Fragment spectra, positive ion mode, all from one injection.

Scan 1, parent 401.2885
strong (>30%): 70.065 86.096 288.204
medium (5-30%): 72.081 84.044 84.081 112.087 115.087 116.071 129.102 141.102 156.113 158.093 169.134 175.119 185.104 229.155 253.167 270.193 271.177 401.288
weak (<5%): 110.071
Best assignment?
Tentatively Ile-Arg-Leu, CCC(C)C(N)C(=O)NC(CCCN=C(N)N)C(=O)NC(CC(C)C)C(=O)O or a related isomer (C18H36N6O4, [M+H]+). (p = 0.52). Elutes at 189 s.
Peak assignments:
- 401.288 C18H37N6O4+ (precursor)
- 288.204 C12H26N5O3+ (loss of C6H11NO)
- 271.177 C12H23N4O3+ (loss of C6H14N2O)
- 270.193 C12H24N5O2+ (loss of C6H13NO2)
- 253.167 C12H21N4O2+ (loss of C6H16N2O2)
- 229.155 C11H21N2O3+ (loss of C7H16N4O)
- 185.104 C7H13N4O2+
- 175.119 C6H15N4O2+
- 169.134 C9H17N2O+
- 158.093 C6H12N3O2+
- 156.113 C7H14N3O+
- 141.102 C7H13N2O+
- 129.102 C6H13N2O+
- 116.071 C5H10NO2+
- 115.087 C5H11N2O+
- 112.087 C5H10N3+
- 110.071 C5H8N3+
- 86.096 C5H12N+
- 84.081 C5H10N+
- 84.044 C4H6NO+
- 72.081 C4H10N+
- 70.065 C4H8N+

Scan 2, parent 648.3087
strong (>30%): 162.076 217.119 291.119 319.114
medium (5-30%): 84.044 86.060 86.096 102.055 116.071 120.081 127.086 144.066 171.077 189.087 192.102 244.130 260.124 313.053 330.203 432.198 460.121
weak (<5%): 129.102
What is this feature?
Low-mass fragments fit 171.077 C7H11N2O3+, 162.076 C6H12NO4+, 144.066 C6H10NO3+, 127.086 C6H11N2O+, 120.081 C8H10N+, 116.071 C5H10NO2+, 102.055 C4H8NO2+, 86.096 C5H12N+, 86.060 C4H8NO+, 84.044 C4H6NO+. Elutes at 190 s.

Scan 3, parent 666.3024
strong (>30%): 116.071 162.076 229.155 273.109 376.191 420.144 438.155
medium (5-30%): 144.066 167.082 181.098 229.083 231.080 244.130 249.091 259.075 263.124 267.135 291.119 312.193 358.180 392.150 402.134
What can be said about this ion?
Low-mass fragments fit 167.082 C8H11N2O2+, 162.076 C6H12NO4+, 144.066 C6H10NO3+, 116.071 C5H10NO2+. Elutes at 190 s.

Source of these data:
Organism or sample type: Escherichia coli
MS platform: Orbitrap ID-X
Method: Orbitrap ID-X LC-MS/MS
Extract: XAD resin
Medium: M20
Dataset: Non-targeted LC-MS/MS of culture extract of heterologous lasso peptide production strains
